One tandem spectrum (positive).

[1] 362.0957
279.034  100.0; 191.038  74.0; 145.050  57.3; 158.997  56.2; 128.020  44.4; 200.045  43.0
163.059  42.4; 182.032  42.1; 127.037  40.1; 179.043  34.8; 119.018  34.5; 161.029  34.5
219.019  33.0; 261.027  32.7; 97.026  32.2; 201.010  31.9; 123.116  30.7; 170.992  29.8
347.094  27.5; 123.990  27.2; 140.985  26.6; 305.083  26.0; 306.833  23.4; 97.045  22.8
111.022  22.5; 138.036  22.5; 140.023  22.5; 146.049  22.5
Mass differences fit C6H10O5 to 200.045, C6H12O6 to 182.032. Formula: undetermined. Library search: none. Retention time: 1.2 min.

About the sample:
Organism: Homo sapiens
Mass spectrometer: maXis
Run details: material: breast milk; method: C18 RP-UHPLC, positive mode, maXis Impact; extract: 80% methanol
Dataset: Breast Milk metabolomics - Solvent Screen - take 2
